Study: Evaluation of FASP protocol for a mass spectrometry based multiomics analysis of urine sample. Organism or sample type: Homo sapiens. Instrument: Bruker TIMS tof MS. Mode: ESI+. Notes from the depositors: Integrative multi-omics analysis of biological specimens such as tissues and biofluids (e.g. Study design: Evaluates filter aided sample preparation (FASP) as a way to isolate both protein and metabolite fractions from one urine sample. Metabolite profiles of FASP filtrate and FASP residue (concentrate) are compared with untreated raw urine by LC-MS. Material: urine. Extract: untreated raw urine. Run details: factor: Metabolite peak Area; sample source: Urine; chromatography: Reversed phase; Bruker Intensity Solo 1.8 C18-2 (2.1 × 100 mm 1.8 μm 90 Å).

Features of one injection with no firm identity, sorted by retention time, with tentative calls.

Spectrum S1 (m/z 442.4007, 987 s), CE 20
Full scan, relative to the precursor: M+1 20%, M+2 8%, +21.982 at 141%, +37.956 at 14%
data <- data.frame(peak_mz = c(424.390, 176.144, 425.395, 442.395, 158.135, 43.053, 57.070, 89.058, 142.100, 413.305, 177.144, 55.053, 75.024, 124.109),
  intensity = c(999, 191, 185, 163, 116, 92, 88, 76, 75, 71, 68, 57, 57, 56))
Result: Losses from the precursor: H2O to 424.390. Formula candidates: C30H52NO+ (score 0.93, explains 55%). The first would be C30H51NO as [M+H]+. Under C30H52NO+: fragment formulas: 424.390 C30H50N+, 176.144 C12H18N+, 57.070 C4H9+, 55.053 C4H7+, 43.053 C3H7+. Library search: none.

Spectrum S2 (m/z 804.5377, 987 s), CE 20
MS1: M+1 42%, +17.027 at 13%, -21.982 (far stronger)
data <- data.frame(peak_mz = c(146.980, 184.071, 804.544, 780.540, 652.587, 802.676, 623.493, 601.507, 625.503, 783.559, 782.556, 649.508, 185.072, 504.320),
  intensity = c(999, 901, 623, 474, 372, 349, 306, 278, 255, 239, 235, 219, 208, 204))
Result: Tentative composition C44H80NNaO8P+. This scan alone may not settle the call.
Fragment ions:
- 146.980 = C2H5NaO4P+
- 804.544 = C44H80NNaO8P+ precursor

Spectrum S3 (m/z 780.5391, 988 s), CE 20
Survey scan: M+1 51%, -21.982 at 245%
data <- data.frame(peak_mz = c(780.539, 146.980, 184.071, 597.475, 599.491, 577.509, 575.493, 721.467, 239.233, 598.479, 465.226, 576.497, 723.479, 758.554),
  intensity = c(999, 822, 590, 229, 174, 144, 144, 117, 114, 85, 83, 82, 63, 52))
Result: The ion is C42H80NNaO8P+. This scan alone may not settle the call.
Fragment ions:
- 239.233 = C16H31O+
- 721.467 = C39H71NaO8P+
- 780.539 = C42H80NNaO8P+ precursor

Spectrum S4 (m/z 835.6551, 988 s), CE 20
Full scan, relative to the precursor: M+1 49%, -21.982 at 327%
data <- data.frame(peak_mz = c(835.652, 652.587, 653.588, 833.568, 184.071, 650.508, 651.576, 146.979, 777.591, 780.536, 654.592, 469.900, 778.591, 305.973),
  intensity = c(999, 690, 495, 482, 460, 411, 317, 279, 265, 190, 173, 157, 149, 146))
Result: Tentatively the lipid SM 42:2;O2 (C47H93N2O6P, [M+Na]+). This scan alone may not settle the call.
Fragment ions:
- 777.591 = C43H83N2NaO6P+
- 835.652 = C47H93N2NaO6P+ precursor

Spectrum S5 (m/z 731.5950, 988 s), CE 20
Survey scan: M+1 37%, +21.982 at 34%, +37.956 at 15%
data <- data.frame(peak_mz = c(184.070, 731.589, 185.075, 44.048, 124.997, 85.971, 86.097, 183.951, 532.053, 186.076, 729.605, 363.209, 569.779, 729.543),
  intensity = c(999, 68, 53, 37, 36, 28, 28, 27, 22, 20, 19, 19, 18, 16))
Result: The ion is C41H84N2O6P+. This scan alone may not settle the call.

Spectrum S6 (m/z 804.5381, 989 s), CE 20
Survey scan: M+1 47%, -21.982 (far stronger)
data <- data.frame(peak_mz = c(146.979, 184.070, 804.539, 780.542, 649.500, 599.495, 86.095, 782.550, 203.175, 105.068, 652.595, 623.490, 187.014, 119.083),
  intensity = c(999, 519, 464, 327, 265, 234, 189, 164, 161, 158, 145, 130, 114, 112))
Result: Tentative composition C44H80NNaO8P+. This scan alone may not settle the call.
Fragment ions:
- 86.095 = C5H12N+
- 804.539 = C44H80NNaO8P+ precursor

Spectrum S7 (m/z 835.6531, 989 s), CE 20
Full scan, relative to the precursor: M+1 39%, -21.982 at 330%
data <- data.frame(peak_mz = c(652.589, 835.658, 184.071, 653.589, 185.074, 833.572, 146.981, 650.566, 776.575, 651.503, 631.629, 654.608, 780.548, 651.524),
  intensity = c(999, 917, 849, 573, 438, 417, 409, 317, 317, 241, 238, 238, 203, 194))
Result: Tentatively the lipid SM 42:2;O2 (C47H93N2O6P, [M+Na]+). This scan alone may not settle the call.

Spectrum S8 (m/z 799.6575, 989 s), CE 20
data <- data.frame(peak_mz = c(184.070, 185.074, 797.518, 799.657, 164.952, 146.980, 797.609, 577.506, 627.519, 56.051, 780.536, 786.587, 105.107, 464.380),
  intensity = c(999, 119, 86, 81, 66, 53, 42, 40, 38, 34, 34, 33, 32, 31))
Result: Likely formula C46H91N2O6P ([M+H]+, ion C46H92N2O6P+). The spectrum may be mixed.
Fragment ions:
- 184.070 = C5H15NO4P+
- 799.657 = C46H92N2O6P+ precursor

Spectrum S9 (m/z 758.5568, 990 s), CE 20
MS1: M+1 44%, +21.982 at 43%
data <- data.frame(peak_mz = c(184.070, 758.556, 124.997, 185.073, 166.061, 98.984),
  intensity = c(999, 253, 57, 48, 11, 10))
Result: Tentative composition C42H81NO8P+. This scan alone may not settle the call.

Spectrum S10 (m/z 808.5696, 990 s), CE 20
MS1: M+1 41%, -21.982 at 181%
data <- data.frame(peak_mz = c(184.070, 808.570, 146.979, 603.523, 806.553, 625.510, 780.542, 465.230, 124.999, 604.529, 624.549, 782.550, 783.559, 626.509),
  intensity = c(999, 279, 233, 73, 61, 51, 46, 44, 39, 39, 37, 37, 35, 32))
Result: The ion is C46H83NO8P+.

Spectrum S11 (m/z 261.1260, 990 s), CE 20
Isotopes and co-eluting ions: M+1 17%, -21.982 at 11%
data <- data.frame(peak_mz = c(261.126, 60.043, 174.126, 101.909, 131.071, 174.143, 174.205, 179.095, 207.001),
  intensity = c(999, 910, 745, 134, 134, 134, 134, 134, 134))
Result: Fragments with one fitting formula: 60.043 C2H6NO+. Formula candidates: C11H21N2O3S+ (score 0.16, explains 64%). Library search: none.

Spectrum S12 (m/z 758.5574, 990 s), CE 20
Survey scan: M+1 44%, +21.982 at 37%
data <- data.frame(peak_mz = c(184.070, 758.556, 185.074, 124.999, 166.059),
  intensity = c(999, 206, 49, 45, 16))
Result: The ion is C42H81NO8P+. Likely class: Glycerophospholipids. This scan alone may not settle the call.
Fragment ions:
- 124.999 = C2H6O4P+
- 758.556 = C42H81NO8P+ precursor

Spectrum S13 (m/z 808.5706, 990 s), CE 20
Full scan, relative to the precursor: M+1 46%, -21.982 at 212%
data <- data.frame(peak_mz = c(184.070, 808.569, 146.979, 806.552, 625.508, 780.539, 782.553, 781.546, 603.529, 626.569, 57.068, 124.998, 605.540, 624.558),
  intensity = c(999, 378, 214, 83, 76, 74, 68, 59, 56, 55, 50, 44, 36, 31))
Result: Tentatively the lipid PC 38:6 (C46H80NO8P, [M+H]+). The selected precursor is its M+2 isotope peak.

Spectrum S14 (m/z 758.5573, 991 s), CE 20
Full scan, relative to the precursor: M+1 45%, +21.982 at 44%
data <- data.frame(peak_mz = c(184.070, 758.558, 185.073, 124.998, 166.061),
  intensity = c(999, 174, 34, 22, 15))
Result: The ion is C42H81NO8P+. Likely class: Glycerophospholipids. This scan alone may not settle the call.

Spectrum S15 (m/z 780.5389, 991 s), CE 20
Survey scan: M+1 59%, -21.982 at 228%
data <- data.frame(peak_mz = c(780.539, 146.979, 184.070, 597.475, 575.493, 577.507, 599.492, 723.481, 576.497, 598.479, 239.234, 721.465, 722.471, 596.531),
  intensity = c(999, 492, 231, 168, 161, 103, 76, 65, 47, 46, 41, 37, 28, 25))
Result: The ion is C42H80NNaO8P+. Likely class: Glycerophospholipids.
Fragment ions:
- 239.234 = C16H31O+
- 722.471 = C38H70NNaO8P+
- 780.539 = C42H80NNaO8P+ precursor
